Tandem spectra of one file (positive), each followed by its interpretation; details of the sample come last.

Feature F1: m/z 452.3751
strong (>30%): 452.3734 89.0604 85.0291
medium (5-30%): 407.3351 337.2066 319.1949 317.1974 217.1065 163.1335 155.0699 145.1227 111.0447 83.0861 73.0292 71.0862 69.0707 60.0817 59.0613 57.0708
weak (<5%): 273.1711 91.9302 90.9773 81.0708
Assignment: Small ions: 163.1335 C8H19O3+, 89.0604 C4H9O2+, 85.0291 C4H5O2+, 83.0861 C6H11+, 73.0292 C3H5O2+, 71.0862 C5H11+, 69.0707 C5H9+, 60.0817 C3H10N+, 59.0613 C2H7N2+, 57.0708 C4H9+. Ranked ion formulas (unconfirmed): C27H50NO4+ 0.49. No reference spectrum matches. Observed at 4.5 min.

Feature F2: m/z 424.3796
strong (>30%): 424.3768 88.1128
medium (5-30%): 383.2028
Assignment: Small ions: 88.1128 C5H14N+. Ranked ion formulas (unconfirmed): C26H50NO3+ 0.46. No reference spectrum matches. Observed at 4.9 min.

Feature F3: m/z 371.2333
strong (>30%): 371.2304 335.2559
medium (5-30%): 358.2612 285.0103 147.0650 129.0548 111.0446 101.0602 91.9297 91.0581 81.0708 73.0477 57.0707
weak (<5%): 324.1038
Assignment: Reads as magnesium adduct ion (MgC18H36N2O2Cl+). Confidence 0.54. Observed at 5.3 min.

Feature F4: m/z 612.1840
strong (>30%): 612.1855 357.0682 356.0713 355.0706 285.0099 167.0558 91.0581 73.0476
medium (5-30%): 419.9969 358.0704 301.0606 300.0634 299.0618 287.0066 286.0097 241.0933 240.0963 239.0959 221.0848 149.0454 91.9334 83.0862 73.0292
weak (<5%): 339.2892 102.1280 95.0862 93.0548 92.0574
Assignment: Small ions: 83.0862 C6H11+, 73.0292 C3H5O2+. No formula scored well. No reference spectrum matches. Observed at 13.5 min.

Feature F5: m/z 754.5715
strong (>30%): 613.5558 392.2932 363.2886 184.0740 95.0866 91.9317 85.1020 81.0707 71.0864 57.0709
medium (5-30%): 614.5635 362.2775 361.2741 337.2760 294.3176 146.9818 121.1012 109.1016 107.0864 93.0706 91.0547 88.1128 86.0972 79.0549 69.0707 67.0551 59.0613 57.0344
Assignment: Best ion formula, uncertain: C43H81NO7P+. Confidence 0.90. Observed at 13.6 min.
Peak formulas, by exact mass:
- 614.5635: C37H77NO3P+ loss of C6H4O4
- 613.5558: C41H73O3+ loss of C2H8NO4P
- 392.2932: C20H43NO4P+
- 363.2886: C23H39O3+
- 361.2741: C23H37O3+
- 337.2760: C21H37O3+
- 294.3176: C20H40N+
- 184.0740: C5H15NO4P+
- 121.1012: C9H13+
- 109.1016: C8H13+
- 107.0864: C8H11+
- 95.0866: C7H11+
- 93.0706: C7H9+
- 91.0547: C7H7+
- 88.1128: C5H14N+
- 86.0972: C5H12N+
- 85.1020: C6H13+
- 81.0707: C6H9+
- 79.0549: C6H7+
- 71.0864: C5H11+
- 69.0707: C5H9+
- 67.0551: C5H7+
- 57.0709: C4H9+
- 57.0344: C3H5O+

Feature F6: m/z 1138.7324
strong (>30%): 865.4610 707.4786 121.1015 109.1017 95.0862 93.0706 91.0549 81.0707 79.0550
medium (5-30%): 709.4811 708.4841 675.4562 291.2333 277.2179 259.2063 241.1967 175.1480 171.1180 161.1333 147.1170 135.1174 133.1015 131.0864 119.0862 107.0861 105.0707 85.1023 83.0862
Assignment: Small ions: 171.1180 C13H15+, 161.1333 C12H17+, 135.1174 C10H15+, 131.0864 C10H11+, 119.0862 C9H11+, 109.1017 C8H13+, 107.0861 C8H11+, 105.0707 C8H9+, 95.0862 C7H11+, 93.0706 C7H9+, 91.0549 C7H7+, 85.1023 C6H13+, 83.0862 C6H11+, 81.0707 C6H9+, 79.0550 C6H7+. No formula scored well. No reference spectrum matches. Observed at 14.3 min.

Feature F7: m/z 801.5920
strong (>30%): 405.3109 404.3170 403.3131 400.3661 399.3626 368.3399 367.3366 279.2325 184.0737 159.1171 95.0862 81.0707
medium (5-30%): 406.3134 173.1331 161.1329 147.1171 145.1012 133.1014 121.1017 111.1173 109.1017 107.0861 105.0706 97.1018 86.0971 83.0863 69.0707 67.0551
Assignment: Small ions: 121.1017 C9H13+, 111.1173 C8H15+, 109.1017 C8H13+, 107.0861 C8H11+, 105.0706 C8H9+, 97.1018 C7H13+, 95.0862 C7H11+, 86.0971 C5H12N+, 83.0863 C6H11+, 81.0707 C6H9+, 69.0707 C5H9+, 67.0551 C5H7+. No formula scored well. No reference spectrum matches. Observed at 15.8 min.

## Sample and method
Organism: Homo sapiens
MS platform: Q-Exactive
Preparation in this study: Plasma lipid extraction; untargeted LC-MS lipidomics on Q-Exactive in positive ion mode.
Material: plasma
Method: positive mode LC-MS, Q-Exactive
Clinical group: early-stage lung cancer
Title: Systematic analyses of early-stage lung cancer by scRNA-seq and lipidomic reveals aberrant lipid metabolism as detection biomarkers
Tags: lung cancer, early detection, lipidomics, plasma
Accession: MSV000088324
